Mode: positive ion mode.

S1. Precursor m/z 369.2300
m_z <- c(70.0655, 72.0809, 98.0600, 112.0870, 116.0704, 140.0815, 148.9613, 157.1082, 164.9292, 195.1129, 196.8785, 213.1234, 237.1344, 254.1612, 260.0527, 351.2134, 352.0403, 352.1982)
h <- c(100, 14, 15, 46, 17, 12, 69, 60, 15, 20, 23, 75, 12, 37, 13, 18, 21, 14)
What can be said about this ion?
By mass alone: 157.1082 C6H13N4O+, 140.0815 C6H10N3O+, 116.0704 C5H10NO2+, 112.0870 C5H10N3+, 98.0600 C5H8NO+, 72.0809 C4H10N+, 70.0655 C4H8N+. Observed at 18 s.

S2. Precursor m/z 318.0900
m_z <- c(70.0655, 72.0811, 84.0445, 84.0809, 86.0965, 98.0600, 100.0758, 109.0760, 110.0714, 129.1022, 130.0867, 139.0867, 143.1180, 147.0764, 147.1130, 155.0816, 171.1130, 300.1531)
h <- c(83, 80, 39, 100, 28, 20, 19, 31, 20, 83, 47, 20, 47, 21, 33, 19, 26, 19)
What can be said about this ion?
By mass alone: 147.0764 C5H11N2O3+, 139.0867 C7H11N2O+, 110.0714 C5H8N3+, 109.0760 C6H9N2+, 100.0758 C5H10NO+, 98.0600 C5H8NO+, 86.0965 C5H12N+, 84.0809 C5H10N+, 84.0445 C4H6NO+, 72.0811 C4H10N+, 70.0655 C4H8N+. Candidate ion formulas, none certain: C15H16N3O3S+ (93% of fragment height). Observed at 20 s.

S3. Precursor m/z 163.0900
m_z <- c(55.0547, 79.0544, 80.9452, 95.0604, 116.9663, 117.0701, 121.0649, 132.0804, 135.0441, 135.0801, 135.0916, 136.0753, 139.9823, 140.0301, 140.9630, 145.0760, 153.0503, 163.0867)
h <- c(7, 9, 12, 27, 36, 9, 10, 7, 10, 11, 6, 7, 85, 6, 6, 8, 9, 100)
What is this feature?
By mass alone: 55.0547 C4H7+. Observed at 44 s.

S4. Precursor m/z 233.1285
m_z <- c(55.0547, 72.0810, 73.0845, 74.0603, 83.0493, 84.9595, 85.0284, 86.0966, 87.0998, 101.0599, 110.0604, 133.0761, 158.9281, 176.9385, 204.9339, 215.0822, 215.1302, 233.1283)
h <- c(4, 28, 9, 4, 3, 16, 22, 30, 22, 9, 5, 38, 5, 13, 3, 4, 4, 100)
label <- c("C4H7+ (C9H10N2O2 lost)", "C4H10N+ (C9H7NO2 lost)", NA, "C3H8NO+ (C10H9NO lost)", "C5H7O+ (C8H10N2O lost)", NA, "C4H5O2+ (C9H12N2 lost)", "C5H12N+ (C8H5NO2 lost)", NA, "C5H9O2+ (C8H8N2 lost)", "C6H8NO+ (C7H9NO lost)", "C8H9N2+ (C5H8O2 lost)", NA, NA, NA, NA, NA, "C13H17N2O2+ (precursor)")
What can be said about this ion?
Ion formula probably C13H17N2O2+. Observed at 49 s.

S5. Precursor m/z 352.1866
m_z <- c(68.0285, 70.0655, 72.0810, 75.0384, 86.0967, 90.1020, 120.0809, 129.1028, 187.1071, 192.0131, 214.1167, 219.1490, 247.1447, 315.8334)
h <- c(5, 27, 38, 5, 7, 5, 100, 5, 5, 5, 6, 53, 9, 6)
label <- c(NA, "C4H8N+", "C4H10N+", NA, "C5H12N+", "C3H12N3+", "C8H10N+", "C6H13N2O+", "C8H15N2O3+ (C9H11NO2 lost)", NA, NA, "C13H19N2O+ (C4H7NO4 lost)", "C14H19N2O2+ (C3H7NO3 lost)", NA)
Best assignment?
[M+H]+ of C17H25N3O5; a weak lead is Phe-Val-Ser, CC(C)C(NC(=O)C(N)Cc1ccccc1)C(=O)NC(CO)C(=O)O or something close to it. Class: Polypeptides. Observed at 54 s.
Chance of each structure for C17H25N3O5 [M+H]+: Phe-Val-Ser, CC(C)C(NC(=O)C(N)Cc1ccccc1)C(=O)NC(CO)C(=O)O 34%; Phe-Ser-Val, CC(C)C(NC(=O)C(CO)NC(=O)C(N)Cc1ccccc1)C(=O)O 6%; not listed 60%

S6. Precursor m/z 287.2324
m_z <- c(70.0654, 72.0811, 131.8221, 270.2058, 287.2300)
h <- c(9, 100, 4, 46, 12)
label <- c("C4H8N+", "C4H10N+", NA, "C15H28NO3+ (NH3 lost)", "C15H31N2O3+ (precursor)")
Identity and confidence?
Ion C15H31N2O3+, likely [M+H]+ of C15H30N2O3; structure open. Observed at 73 s.

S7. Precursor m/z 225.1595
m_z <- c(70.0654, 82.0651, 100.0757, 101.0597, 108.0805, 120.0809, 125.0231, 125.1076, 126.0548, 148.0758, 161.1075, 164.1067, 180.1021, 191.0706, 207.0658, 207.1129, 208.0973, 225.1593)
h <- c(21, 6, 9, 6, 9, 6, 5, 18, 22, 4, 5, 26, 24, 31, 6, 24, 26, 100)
label <- c("C4H8N+ (C8H13NO2 lost)", "C5H8N+ (C7H13NO2 lost)", "C5H10NO+ (C7H11NO lost)", "C5H9O2+ (C7H12N2 lost)", "C7H10N+ (C5H11NO2 lost)", "C8H10N+ (C4H11NO2 lost)", NA, "C7H13N2+ (C5H8O2 lost)", "C6H8NO2+ (C6H13N lost)", "C9H10NO+ (C3H11NO lost)", "C10H13N2+ (C2H8O2 lost)", "C10H14NO+ (C2H7NO lost)", "C10H14NO2+ (C2H7N lost)", NA, NA, NA, NA, "C12H21N2O2+ (precursor)")
What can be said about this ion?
Ion formula probably C12H21N2O2+. Another ion of the same compound would help confirm this. Observed at 76 s.

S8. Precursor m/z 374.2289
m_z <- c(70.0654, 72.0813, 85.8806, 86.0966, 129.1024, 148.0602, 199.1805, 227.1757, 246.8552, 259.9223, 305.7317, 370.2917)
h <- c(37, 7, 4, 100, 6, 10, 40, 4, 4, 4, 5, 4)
label <- c("C4H8N+", "C4H10N+", NA, "C5H12N+", "C6H13N2O+", "C5H10NO4+", "C11H23N2O+ (C6H9NO5 lost)", "C12H23N2O2+ (C5H9NO4 lost)", NA, NA, NA, NA)
Annotation?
[M+H]+ of C17H31N3O6; a weak lead is Ile-Ile-Glu, CCC(C)C(N)C(=O)NC(C(=O)NC(CCC(=O)O)C(=O)O)C(C)CC or something close to it. Observed at 114 s.
Chance of each structure for C17H31N3O6 [M+H]+: Ile-Ile-Glu, CCC(C)C(N)C(=O)NC(C(=O)NC(CCC(=O)O)C(=O)O)C(C)CC 8%; Leu-Leu-Glu, CC(C)CC(N)C(=O)NC(CC(C)C)C(=O)NC(CCC(=O)O)C(=O)O 8%; Ile-Leu-Glu, CCC(C)C(N)C(=O)NC(CC(C)C)C(=O)NC(CCC(=O)O)C(=O)O 7%; Leu-Ile-Glu, CCC(C)C(NC(=O)C(N)CC(C)C)C(=O)NC(CCC(=O)O)C(=O)O 5%; not listed 72%

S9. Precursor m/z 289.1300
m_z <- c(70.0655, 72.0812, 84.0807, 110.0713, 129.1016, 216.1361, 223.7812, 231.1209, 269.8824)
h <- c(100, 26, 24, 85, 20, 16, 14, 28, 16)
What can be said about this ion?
By mass alone: 110.0713 C5H8N3+, 84.0807 C5H10N+, 72.0812 C4H10N+, 70.0655 C4H8N+. Observed at 120 s.

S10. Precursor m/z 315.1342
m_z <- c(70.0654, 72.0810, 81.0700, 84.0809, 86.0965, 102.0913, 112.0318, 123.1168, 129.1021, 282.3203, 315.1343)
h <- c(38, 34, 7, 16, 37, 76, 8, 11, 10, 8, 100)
label <- c("C4H8N+", "C4H10N+", "C6H9+", "C5H10N+", "C5H12N+", "C5H12NO+", NA, "C9H15+ (C8H4N2O4 lost)", "C6H13N2O+ (C11H6O3 lost)", NA, "C17H19N2O4+ (precursor)")
Identity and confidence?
Ion formula probably C17H19N2O4+. Another ion of the same compound would help confirm this. Observed at 132 s.

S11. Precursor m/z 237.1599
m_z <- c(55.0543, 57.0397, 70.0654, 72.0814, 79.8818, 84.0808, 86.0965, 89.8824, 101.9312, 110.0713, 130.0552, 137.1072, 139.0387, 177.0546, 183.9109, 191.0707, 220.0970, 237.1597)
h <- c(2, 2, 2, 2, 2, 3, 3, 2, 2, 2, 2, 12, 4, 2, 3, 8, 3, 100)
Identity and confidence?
Ion formula probably C13H21N2O2+. Observed at 138 s.

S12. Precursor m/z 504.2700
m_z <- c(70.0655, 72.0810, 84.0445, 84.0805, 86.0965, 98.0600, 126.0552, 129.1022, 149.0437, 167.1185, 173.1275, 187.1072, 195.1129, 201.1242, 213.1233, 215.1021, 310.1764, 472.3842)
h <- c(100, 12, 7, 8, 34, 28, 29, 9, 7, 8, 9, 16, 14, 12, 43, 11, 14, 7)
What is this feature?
By mass alone: 167.1185 C9H15N2O+, 129.1022 C6H13N2O+, 126.0552 C6H8NO2+, 98.0600 C5H8NO+, 86.0965 C5H12N+, 84.0805 C5H10N+, 84.0445 C4H6NO+, 72.0810 C4H10N+, 70.0655 C4H8N+. Candidate ion formulas, none certain: C26H38N3O7+ (90% of fragment height). Observed at 141 s.

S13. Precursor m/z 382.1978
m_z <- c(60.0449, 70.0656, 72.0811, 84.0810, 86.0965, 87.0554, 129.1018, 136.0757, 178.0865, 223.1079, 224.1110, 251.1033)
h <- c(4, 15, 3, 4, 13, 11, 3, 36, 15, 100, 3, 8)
label <- c(NA, "C4H8N+", NA, "C5H10N+", "C5H12N+", "C3H7N2O+", NA, "C8H10NO+", "C10H12NO2+", "C11H15N2O3+ (C7H13NO3 lost)", NA, "C12H15N2O4+ (C6H13NO2 lost)")
Which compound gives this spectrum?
[M+H]+ of C18H27N3O6; a weak lead is Ser-Tyr-Ile, CCC(C)C(NC(=O)C(Cc1ccc(O)cc1)NC(=O)C(N)CO)C(=O)O or something close to it. Observed at 146 s.
Chance of each structure for C18H27N3O6 [M+H]+: Ser-Tyr-Ile, CCC(C)C(NC(=O)C(Cc1ccc(O)cc1)NC(=O)C(N)CO)C(=O)O 18%; Ser-Tyr-Leu, CC(C)CC(NC(=O)C(Cc1ccc(O)cc1)NC(=O)C(N)CO)C(=O)O 13%; not listed 69%

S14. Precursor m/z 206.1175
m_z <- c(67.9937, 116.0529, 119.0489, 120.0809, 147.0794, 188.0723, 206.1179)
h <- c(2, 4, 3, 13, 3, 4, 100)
label <- c(NA, NA, "C8H7O+ (C4H9NO lost)", "C8H10N+ (C4H6O2 lost)", NA, NA, "C12H16NO2+ (precursor)")
What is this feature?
Ion C12H16NO2+, likely [M+H]+ of C12H15NO2; structure open. Observed at 179 s.

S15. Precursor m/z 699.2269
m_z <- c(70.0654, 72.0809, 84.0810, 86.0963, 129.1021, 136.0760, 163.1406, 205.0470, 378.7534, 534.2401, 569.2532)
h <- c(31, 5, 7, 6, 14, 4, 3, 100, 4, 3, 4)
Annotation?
By mass alone: 129.1021 C6H13N2O+, 86.0963 C5H12N+, 84.0810 C5H10N+, 72.0809 C4H10N+, 70.0654 C4H8N+. Candidate ion formulas, none certain: C34H36N4NaO11+ (90% of fragment height). Observed at 210 s.

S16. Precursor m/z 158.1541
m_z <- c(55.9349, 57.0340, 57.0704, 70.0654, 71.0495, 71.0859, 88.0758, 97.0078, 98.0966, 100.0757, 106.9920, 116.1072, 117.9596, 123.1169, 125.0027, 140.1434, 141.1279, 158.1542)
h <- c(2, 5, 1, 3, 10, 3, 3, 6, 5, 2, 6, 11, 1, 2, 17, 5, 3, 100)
label <- c(NA, "C3H5O+ (C6H15N lost)", "C4H9+ (C5H11NO lost)", "C4H8N+ (C5H12O lost)", "C4H7O+ (C5H13N lost)", "C5H11+ (C4H9NO lost)", "C4H10NO+ (C5H10 lost)", NA, "C6H12N+ (C3H8O lost)", "C5H10NO+ (C4H10 lost)", NA, "C6H14NO+ (C3H6 lost)", NA, "C9H15+ (H2O + NH3 lost)", NA, "C9H18N+ (H2O lost)", "C9H17O+ (NH3 lost)", "C9H20NO+ (precursor)")
Annotation?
Composition C9H20NO+; not identified further. Observed at 229 s.

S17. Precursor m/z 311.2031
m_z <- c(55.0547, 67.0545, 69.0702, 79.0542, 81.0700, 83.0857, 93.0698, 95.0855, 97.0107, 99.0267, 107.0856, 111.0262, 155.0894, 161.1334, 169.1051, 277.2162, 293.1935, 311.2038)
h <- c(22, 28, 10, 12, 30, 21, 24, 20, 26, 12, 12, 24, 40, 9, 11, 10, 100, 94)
label <- c("C4H7+", "C5H7+", "C5H9+", "C6H7+", "C6H9+", "C6H11+", "C7H9+", "C7H11+", "C5H5S+", "C5H7S+", "C8H11+", "C6H7S+", "C9H15S+ (C9H16O2 lost)", "C12H17+ (C6H14O2S lost)", "C10H17S+ (C8H14O2 lost)", "C18H29O2+ (H2S lost)", "C18H29OS+ (H2O lost)", "C18H31O2S+ (precursor)")
What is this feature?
Ion formula probably C18H31O2S+. Observed at 384 s.

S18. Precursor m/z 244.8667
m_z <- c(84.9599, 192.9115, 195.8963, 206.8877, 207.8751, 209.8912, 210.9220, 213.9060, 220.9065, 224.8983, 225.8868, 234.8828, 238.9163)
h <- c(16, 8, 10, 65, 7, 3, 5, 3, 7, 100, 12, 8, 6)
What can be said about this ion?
Reads as inorganic or metal-containing ion. Observed at 726 s.

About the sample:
Organism or sample type: Homo sapiens
MS platform: Q Exactive
Sample: time: 16:00 h; extract: 80% methanol; material: saliva
Study: SEED - Saliva Dataset
MassIVE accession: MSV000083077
